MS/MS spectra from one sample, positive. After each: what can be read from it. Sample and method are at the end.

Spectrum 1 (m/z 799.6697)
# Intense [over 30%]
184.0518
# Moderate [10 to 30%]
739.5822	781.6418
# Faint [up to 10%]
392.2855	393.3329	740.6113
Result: Likely the lipid SM 41:2;O2 (C46H91N2O6P, [M+H]+). This scan alone may not settle the call. Estimated probability 0.72. Elutes at 23.1 min.

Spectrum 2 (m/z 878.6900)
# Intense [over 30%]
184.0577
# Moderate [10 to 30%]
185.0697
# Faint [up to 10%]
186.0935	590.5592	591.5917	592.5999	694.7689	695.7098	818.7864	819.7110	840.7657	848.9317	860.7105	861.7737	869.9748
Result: Tentative composition C52H95NO7P+. The selected precursor is its M+2 isotope peak. Elutes at 23.2 min.

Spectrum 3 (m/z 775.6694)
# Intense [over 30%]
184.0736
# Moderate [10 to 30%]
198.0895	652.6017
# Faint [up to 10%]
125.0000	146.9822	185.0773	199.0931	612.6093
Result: A weak lead: SM 39:0;O2, C44H91N2O6P, [M+H]+. Estimated probability 0.60. Elutes at 23.2 min.
Annotated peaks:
- m/z 125.0000 C2H6O4P+
- m/z 184.0736 C5H15NO4P+
- m/z 198.0895 C6H17NO4P+

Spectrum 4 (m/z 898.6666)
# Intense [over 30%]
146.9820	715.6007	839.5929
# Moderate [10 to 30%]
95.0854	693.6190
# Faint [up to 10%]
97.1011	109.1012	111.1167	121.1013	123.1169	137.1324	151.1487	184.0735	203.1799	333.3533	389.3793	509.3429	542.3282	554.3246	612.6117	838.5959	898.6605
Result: A weak lead: PC O-44:6, C52H94NO7P, [M+Na]+. Estimated probability 0.66. Elutes at 23.2 min.
Annotated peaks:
- m/z 95.0854 C7H11+
- m/z 97.1011 C7H13+
- m/z 109.1012 C8H13+
- m/z 123.1169 C9H15+
- m/z 146.9820 C2H5NaO4P+
- m/z 839.5929 C49H85NaO7P+
- m/z 898.6605 precursor

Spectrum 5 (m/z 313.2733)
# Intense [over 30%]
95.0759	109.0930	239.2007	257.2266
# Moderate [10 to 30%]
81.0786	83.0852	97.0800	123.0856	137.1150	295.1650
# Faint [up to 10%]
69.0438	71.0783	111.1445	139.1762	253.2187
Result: The ion is C19H37O3+. This scan alone may not settle the call. Elutes at 23.4 min.

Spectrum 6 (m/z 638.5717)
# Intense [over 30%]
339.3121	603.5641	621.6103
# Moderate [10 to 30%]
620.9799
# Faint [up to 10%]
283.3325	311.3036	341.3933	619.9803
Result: Tentative composition C39H76NO5+. This scan alone may not settle the call. Elutes at 23.4 min.

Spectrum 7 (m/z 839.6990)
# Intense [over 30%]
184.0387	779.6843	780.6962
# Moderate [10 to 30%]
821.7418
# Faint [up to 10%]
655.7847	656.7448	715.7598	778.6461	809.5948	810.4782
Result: Tentative composition C49H96N2O6P+. This scan alone may not settle the call. Elutes at 23.5 min.

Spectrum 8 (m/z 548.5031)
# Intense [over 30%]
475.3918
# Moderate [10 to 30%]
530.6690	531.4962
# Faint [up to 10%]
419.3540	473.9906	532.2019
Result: The ion is C35H66NO3+. This scan alone may not settle the call. Some main peaks are unassigned, so the spectrum may be mixed. Elutes at 23.5 min.

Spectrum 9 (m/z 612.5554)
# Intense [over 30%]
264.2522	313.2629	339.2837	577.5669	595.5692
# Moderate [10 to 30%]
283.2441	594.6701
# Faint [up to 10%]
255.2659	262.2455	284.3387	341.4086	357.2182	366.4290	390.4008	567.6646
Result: Tentative composition C37H74NO5+. Elutes at 23.5 min.

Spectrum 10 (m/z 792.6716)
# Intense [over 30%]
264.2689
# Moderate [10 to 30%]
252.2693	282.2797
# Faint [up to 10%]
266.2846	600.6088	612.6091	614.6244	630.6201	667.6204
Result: Likely the lipid HexCer 42:2;O2 (C48H91NO8, [M+H-H2O]+). Estimated probability 0.82. Elutes at 23.6 min.
Annotated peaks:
- m/z 252.2693 C17H34N+
- m/z 264.2689 C18H34N+
- m/z 282.2797 C18H36NO+
- m/z 614.6244 C42H80NO+

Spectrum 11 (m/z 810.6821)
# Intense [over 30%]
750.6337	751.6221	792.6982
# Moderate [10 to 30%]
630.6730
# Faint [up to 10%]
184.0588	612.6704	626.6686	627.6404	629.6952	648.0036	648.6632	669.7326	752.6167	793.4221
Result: Tentative composition C48H92NO8+. This scan alone may not settle the call. Some main peaks are unassigned, so the spectrum may be mixed. Elutes at 23.6 min.

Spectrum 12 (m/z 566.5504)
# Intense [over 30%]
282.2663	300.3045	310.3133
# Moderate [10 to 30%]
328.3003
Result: Tentative composition C36H72NO3+. Elutes at 23.6 min.

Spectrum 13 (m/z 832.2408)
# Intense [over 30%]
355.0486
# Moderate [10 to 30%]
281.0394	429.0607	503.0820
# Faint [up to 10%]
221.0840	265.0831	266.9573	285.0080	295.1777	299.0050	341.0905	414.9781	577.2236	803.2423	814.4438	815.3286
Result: Likely siloxane background ion. This scan alone may not settle the call. Estimated probability 0.93. Elutes at 23.6 min.

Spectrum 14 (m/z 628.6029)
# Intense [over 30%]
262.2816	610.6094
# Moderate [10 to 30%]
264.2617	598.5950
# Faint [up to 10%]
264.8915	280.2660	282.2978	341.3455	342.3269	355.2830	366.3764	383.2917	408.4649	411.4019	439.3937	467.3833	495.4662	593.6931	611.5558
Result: The ion is C42H78NO2+. This scan alone may not settle the call. Some main peaks are unassigned, so the spectrum may be mixed. Elutes at 23.7 min.

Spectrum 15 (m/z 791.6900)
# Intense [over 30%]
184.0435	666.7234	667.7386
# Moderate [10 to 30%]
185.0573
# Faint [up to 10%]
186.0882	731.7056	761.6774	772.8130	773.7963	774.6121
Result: A weak lead: SM 40:0;O2, C45H93N2O6P, [M+H]+. The selected precursor is its M+2 isotope peak. Estimated probability 0.57. Elutes at 23.8 min.

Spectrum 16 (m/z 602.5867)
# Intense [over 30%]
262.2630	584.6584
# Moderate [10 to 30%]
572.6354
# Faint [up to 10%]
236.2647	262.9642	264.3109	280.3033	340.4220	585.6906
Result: The ion is C40H76NO2+. This scan alone may not settle the call. Some main peaks are unassigned, so the spectrum may be mixed. Elutes at 23.8 min.

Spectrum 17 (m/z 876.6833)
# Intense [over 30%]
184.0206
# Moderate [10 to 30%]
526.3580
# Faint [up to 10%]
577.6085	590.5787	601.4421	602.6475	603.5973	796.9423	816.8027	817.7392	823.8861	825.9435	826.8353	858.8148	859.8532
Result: Tentative composition C52H95NO7P+. This scan alone may not settle the call. Some main peaks are unassigned, so the spectrum may be mixed. Elutes at 23.8 min.

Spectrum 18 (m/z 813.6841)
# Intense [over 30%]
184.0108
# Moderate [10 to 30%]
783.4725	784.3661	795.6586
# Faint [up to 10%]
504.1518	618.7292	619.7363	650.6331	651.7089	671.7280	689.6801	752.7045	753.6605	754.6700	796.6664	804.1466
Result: Tentative composition C47H94N2O6P+. This scan alone may not settle the call. Elutes at 23.9 min.

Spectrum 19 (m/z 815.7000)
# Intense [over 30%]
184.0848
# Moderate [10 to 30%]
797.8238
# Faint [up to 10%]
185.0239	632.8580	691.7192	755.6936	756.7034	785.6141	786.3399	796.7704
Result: A weak lead: SM 42:1;O2, C47H95N2O6P, [M+H]+. Estimated probability 0.68. Elutes at 23.9 min.
Annotated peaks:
- m/z 184.0848 C8H12N2O3+•

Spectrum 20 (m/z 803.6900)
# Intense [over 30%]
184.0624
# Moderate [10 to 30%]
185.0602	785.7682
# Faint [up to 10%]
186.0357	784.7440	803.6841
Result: Tentative composition C46H94N2O6P+. The selected precursor is its M+2 isotope peak. Elutes at 24.0 min.

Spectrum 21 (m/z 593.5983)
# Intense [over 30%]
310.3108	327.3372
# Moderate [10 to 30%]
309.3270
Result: Likely CCCCCCCCCCCCCCCCCC(=O)NCCNC(=O)CCCCCCCCCCCCCCCCC or a close isomer (C38H76N2O2, [M+H]+). Class: Fatty Acyls. Estimated probability 0.75. Elutes at 24.0 min.
Possible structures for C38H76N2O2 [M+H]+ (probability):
- CCCCCCCCCCCCCCCCCC(=O)NCCNC(=O)CCCCCCCCCCCCCCCCC, p=75%
- none of these, p=25%
Annotated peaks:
- m/z 309.3270 C20H41N2+
- m/z 310.3108 C20H40NO+
- m/z 327.3372 C20H43N2O+

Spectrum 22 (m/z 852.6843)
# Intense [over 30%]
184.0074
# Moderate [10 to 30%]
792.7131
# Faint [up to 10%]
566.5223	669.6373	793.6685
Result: Tentative composition C50H95NO7P+. This scan alone may not settle the call. Estimated probability 0.79. Elutes at 24.0 min.

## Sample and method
Acquired on: LTQ Velos ETD
Method: LC-MS/MS lipidomics positive mode
Run type: pooled QC
Project: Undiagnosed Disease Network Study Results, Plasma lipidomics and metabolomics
